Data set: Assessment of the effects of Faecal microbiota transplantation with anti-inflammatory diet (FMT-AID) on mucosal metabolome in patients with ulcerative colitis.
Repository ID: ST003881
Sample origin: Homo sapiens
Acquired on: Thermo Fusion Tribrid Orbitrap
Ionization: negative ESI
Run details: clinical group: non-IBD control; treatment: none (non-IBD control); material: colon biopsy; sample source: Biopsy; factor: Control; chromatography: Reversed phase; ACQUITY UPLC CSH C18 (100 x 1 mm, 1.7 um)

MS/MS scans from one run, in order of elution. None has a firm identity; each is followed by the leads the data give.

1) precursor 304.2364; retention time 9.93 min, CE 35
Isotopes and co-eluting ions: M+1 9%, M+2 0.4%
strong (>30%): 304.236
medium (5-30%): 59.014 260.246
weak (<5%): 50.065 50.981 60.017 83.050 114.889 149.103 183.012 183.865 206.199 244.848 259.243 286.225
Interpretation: Likely the lipid FA 20:4 (C20H32O2, [M-H]-). What was isolated is the M+1 isotope of that ion.

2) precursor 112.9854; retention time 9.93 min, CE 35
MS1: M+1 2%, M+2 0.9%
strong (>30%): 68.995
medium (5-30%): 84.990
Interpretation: Likely Trifluoroacetic acid, O=C(O)C(F)(F)F (C2HF3O2, [M-H]-). Class: Carboxylic acids and derivatives.
Ranked candidates for C2HF3O2 [M-H]-: Trifluoroacetic acid, O=C(O)C(F)(F)F, p=0.81 | none of these, p=0.19
Fragment ions: 68.995 CF3- loss of CO2 | 84.990 CF3O- loss of CO

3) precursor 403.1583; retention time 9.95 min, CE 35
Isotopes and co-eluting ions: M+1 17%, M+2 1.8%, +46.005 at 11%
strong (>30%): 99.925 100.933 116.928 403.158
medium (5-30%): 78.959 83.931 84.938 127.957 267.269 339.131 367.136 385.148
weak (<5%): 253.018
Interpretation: Reads as iron adduct ion (FeC18H34NO3Cl-).

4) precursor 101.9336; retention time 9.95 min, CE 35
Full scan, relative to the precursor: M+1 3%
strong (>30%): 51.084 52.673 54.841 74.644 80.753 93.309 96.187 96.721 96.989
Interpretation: Likely inorganic or metal-containing ion. A better scan would help confirm this.

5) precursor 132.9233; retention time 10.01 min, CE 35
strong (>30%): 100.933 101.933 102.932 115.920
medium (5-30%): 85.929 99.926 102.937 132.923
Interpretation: Likely inorganic or metal-containing ion.

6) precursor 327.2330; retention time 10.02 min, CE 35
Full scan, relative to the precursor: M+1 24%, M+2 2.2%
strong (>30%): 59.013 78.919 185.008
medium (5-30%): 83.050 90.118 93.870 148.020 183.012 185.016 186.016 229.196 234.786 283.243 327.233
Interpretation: Ion formula C22H31O2-; adduct and structure open.

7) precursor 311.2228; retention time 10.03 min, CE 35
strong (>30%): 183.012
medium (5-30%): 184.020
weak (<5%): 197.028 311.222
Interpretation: Ion formula C18H31O4-; adduct and structure open. The spectrum may be mixed.

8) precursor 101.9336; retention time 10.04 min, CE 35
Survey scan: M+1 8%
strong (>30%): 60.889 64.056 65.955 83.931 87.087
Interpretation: Likely inorganic or metal-containing ion.

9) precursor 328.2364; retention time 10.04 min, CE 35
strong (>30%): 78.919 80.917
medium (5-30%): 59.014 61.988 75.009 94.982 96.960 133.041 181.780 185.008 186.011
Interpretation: Ion formula C22H31O2-; adduct and structure open. What was isolated is the M+1 isotope of that ion. The spectrum may be mixed.

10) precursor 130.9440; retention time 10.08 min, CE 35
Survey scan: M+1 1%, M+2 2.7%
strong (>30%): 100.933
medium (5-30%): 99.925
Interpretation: Likely inorganic or metal-containing ion.

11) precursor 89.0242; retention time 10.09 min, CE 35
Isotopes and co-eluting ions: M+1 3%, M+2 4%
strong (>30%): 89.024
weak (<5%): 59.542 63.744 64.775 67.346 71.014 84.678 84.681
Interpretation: Ion formula C3H5O3-; adduct and structure open. A better scan would help confirm this.

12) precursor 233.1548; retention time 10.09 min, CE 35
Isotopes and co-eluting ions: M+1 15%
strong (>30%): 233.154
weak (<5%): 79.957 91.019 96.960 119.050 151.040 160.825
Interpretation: Tentative composition C15H21O2-.

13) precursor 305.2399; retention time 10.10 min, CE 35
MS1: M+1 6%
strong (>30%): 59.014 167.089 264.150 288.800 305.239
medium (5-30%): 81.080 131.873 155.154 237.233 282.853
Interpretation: Tentative composition C20H31O2-. What was isolated is the M+2 isotope of that ion.

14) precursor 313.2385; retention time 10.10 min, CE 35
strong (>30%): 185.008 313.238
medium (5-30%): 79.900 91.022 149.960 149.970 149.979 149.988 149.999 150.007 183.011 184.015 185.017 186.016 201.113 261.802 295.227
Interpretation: C18H33O4-; most likely C18H34O4 as [M-H]-. No structure assigned. The spectrum may be mixed.

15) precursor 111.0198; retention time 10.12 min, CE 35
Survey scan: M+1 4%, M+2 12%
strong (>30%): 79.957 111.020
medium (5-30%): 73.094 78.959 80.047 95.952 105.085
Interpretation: Likely inorganic or metal-containing ion.
